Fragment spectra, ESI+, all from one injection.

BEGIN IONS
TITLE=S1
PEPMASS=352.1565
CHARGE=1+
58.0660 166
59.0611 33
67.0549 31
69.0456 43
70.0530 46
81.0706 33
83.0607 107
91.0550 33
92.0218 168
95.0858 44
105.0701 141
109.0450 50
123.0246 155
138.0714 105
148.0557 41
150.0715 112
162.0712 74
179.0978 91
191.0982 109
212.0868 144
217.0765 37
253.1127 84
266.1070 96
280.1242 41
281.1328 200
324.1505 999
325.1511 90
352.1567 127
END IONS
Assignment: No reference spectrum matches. No formula scored well. By mass alone: 105.0701 C8H9+, 83.0607 C4H7N2+. Elutes at 153 s.

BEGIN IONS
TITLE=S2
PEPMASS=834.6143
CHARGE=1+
59.0499 999 C3H7O+
69.0705 64 C5H9+
73.0290 69 C3H5O2+
73.0654 57 C4H9O+
83.0861 107 C6H11+
85.0653 54 C5H9O+
87.0446 116 C4H7O2+
87.0810 200 C5H11O+
89.0602 873 C4H9O2+
101.0600 101 C5H9O2+
101.0964 395 C6H13O+
103.0757 395 C5H11O2+
115.1119 113 C7H15O+
117.0914 51 C6H13O2+
129.0909 52 C7H13O2+
131.1067 136 C7H15O2+
133.0860 102 C6H13O3+
145.1221 277 C8H17O2+
147.1013 109 C7H15O3+
159.1378 574 C9H19O2+
161.1169 59 C8H17O3+
189.1487 71 C10H21O3+
191.1283 39
203.1640 340 C11H23O3+
205.1433 57 C10H21O4+
217.1794 101
265.2012 35
834.6136 418 C41H88NO15+ (precursor)
END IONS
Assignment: Likely formula C41H84O15 ([M+NH4]+, ion C41H88NO15+). Elutes at 153 s.

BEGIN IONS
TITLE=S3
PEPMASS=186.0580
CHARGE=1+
83.0860 7 C6H11+
84.9602 52
88.0220 20 C3H6NS+
92.0201 15
93.0576 42 C6H7N+•
106.0653 158 C7H8N+
130.1591 20
168.0473 44 C8H10NOS+
186.0579 999 C8H12NO2S+ (precursor)
END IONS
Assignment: Tentative composition C8H12NO2S+. Elutes at 154 s.

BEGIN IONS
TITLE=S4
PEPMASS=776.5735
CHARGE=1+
57.0707 114 C4H9+
59.0499 999 C3H7O+
73.0291 45 C3H5O2+
87.0446 77 C4H7O2+
87.0810 52 C5H11O+
89.0602 405 C4H9O2+
101.0601 68 C5H9O2+
101.0964 71 C6H13O+
103.0757 177 C5H11O2+
115.1119 134 C7H15O+
117.0912 49 C6H13O2+
131.1067 40
133.0859 123 C6H13O3+
145.1222 69 C8H17O2+
147.1013 88 C7H15O3+
159.1378 112 C9H19O2+
173.1535 175 C10H21O2+
191.1275 46 C9H19O4+
217.1793 43
776.5727 199 C38H82NO14+ (precursor)
END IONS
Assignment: Likely formula C38H78O14 ([M+NH4]+, ion C38H82NO14+). Elutes at 155 s.

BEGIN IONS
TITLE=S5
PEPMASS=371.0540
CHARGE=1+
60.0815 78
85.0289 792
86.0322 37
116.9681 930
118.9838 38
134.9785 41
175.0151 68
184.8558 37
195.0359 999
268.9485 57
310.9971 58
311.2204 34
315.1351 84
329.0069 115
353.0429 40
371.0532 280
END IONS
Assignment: Likely metal adduct ion. A better scan would help confirm this. Elutes at 155 s.

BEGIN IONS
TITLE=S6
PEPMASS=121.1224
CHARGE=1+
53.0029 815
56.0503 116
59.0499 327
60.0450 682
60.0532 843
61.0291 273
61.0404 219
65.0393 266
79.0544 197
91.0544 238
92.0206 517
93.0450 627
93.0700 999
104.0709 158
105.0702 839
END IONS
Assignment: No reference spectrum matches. No formula scored well. Elutes at 155 s.

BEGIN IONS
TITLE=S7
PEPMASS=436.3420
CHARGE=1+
57.0705 130 C4H9+
71.0861 153 C5H11+
73.0289 30
89.0601 48
117.0106 35
119.0854 385 C9H11+
120.0887 65
149.0231 999 C8H5O3+
165.0300 50
167.0333 170 C8H7O4+
183.0417 67
229.0018 56
302.1867 56
362.1579 34
376.2573 359
394.1838 34
END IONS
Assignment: Likely formula C26H42O4 ([M+NH4]+, ion C26H46NO4+). Elutes at 155 s.

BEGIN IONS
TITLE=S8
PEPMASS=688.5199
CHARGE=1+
55.0551 90 C4H7+
57.0707 232 C4H9+
59.0499 999 C3H7O+
69.0706 54 C5H9+
73.0290 46 C3H5O2+
83.0861 77 C6H11+
87.0446 65 C4H7O2+
87.0810 150 C5H11O+
89.0602 498 C4H9O2+
92.0227 31
101.0600 72 C5H9O2+
101.0965 304 C6H13O+
103.0757 379 C5H11O2+
115.1118 102 C7H15O+
117.0912 41 C6H13O2+
131.1066 82 C7H15O2+
133.0860 71 C6H13O3+
145.1222 159 C8H17O2+
147.1014 69 C7H15O3+
159.1378 595 C9H19O2+
161.1172 46 C8H17O3+
189.1479 45
203.1642 208 C11H23O3+
205.1440 32
217.1796 127 C12H25O3+
261.2062 33
671.4955 57 C34H71O12+
688.5201 325 C34H74NO12+ (precursor)
END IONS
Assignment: Likely formula C34H70O12 ([M+NH4]+, ion C34H74NO12+). Likely class: Organooxygen compounds. Elutes at 157 s.

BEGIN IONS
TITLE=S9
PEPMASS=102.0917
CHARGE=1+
53.0030 268
58.0659 344 C3H8N+
59.0499 999 C3H7O+
60.0452 290 C2H6NO+
60.0532 75
60.0815 58 C3H10N+
61.0292 641
72.0814 95 C4H10N+
74.0971 790 C4H12N+
84.0813 49 C5H10N+
84.0893 76
102.0917 138 C5H12NO+ (precursor)
END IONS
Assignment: Tentative composition C5H12NO+. Possibly formed in the source. Elutes at 160 s.

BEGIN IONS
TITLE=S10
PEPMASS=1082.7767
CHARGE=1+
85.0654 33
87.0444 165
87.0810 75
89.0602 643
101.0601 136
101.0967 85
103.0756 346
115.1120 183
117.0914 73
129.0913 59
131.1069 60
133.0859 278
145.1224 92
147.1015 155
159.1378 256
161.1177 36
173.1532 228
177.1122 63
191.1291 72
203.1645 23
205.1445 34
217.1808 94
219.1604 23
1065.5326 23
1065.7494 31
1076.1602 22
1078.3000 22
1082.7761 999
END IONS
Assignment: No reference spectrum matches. No formula scored well. By mass alone: 161.1177 C8H17O3+, 147.1015 C7H15O3+, 145.1224 C8H17O2+, 133.0859 C6H13O3+, 131.1069 C7H15O2+, 129.0913 C7H13O2+, 117.0914 C6H13O2+, 115.1120 C7H15O+, 103.0756 C5H11O2+, 101.0967 C6H13O+, 101.0601 C5H9O2+, 89.0602 C4H9O2+, 87.0810 C5H11O+, 87.0444 C4H7O2+, 85.0654 C5H9O+. Elutes at 162 s.

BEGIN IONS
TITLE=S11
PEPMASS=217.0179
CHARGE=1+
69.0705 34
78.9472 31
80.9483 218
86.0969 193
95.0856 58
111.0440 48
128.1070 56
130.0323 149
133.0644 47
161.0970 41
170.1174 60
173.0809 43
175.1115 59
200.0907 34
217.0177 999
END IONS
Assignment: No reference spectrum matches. No formula scored well. By mass alone: 111.0440 C6H7O2+. Elutes at 162 s.

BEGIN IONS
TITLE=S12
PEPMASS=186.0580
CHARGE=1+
84.9602 42
88.0221 21 C3H6NS+
92.0234 7
93.0577 37 C6H7N+•
106.0654 143 C7H8N+
130.1590 18
168.0474 39 C8H10NOS+
186.0579 999 C8H12NO2S+ (precursor)
END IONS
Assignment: Tentative composition C8H12NO2S+. Elutes at 163 s.

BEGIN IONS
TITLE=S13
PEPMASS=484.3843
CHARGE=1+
55.0550 34
57.0707 233 C4H9+
59.0499 999 C3H7O+
71.0862 100 C5H11+
85.1017 39
87.0810 32
89.0601 277 C4H9O2+
101.0600 71 C5H9O2+
101.0964 107 C6H13O+
103.0757 91 C5H11O2+
115.1121 151 C7H15O+
117.0912 72 C6H13O2+
145.1221 73 C8H17O2+
159.1376 89 C9H19O2+
173.1534 192 C10H21O2+
467.3564 117
484.3813 76 C24H54NO8+ (precursor)
END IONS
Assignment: Tentative composition C24H54NO8+. This spectrum alone may not be enough to confirm it. Elutes at 164 s.
Candidates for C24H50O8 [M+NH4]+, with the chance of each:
0.24 CCCCCCCCCCOCCOCCOCCOCCOCCOCCOCCO
0.76 none of these

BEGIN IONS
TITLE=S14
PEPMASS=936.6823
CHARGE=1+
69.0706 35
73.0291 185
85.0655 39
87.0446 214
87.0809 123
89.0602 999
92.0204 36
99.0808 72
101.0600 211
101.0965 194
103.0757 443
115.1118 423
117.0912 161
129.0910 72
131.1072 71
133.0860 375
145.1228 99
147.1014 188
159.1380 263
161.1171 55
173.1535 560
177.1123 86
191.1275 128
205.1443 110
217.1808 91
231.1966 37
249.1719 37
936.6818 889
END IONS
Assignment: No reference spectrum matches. No formula scored well. By mass alone: 159.1380 C9H19O2+, 145.1228 C8H17O2+, 133.0860 C6H13O3+, 131.1072 C7H15O2+, 129.0910 C7H13O2+, 117.0912 C6H13O2+, 115.1118 C7H15O+, 103.0757 C5H11O2+, 101.0965 C6H13O+, 101.0600 C5H9O2+, 99.0808 C6H11O+, 89.0602 C4H9O2+, 87.0809 C5H11O+, 87.0446 C4H7O2+, 73.0291 C3H5O2+. Elutes at 165 s.

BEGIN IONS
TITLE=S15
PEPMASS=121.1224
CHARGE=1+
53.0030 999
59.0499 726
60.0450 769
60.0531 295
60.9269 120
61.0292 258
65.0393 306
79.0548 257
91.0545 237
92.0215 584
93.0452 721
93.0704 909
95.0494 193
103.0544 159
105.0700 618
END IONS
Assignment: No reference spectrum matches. No formula scored well. Elutes at 165 s.

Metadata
Source: Homo sapiens
Instrument: Q-Exactive MS
Study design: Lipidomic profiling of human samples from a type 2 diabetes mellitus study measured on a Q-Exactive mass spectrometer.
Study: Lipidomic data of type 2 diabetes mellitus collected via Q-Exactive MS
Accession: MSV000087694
